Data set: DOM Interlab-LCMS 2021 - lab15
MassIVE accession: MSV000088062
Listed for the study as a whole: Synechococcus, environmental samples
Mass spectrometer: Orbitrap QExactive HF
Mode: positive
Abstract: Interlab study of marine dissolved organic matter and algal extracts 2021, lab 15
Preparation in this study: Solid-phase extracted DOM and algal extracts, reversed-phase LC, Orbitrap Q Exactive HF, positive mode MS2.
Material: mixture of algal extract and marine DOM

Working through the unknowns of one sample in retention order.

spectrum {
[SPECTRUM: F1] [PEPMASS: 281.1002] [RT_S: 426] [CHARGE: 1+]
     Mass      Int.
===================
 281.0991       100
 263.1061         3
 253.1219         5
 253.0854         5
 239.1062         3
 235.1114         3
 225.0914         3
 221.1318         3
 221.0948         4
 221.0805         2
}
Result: Neutral losses: C2H4O2 to 221.0805. No confident formula. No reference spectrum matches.

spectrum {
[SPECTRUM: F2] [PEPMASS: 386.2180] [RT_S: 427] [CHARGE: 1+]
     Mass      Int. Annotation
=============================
 354.1913       100 C18H28NO6+ (CH4O lost)
 322.1643        11 C17H24NO5+ (C2H8O2 lost)
 294.1703        18 C16H24NO4+ (C3H8O3 lost)
 235.1331        14 C14H19O3+ (C5H13NO4 lost)
 203.1068        33 C13H15O2+ (C6H17NO5 lost)
 175.1119        22 C12H15O+
 145.0862        10 C7H13O3+
  95.0860        17  C7H11+
  88.0399        53 C3H6NO2+
  85.0654        17  C5H9O+
}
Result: C19H32NO7+; most likely C19H31NO7 as [M+H]+. No structure assigned. (p = 0.75)

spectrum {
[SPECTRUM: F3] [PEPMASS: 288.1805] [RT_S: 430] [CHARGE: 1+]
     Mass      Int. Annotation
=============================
 260.1264        22
 256.0950        30
 228.1593        17 C12H22NO3+ (C2H4O2 lost)
 228.1108        23
 228.0994        33 C11H16O5+•
 228.0652        17
 214.0860        20
 200.1066        19 C13H14NO+ (CH12O4 lost)
 187.1330        49 C10H19O3+ (C4H7NO2 lost)
  88.0399       100 C3H6NO2+
}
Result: Best ion formula, uncertain: C14H26NO5+. (p = 0.69)
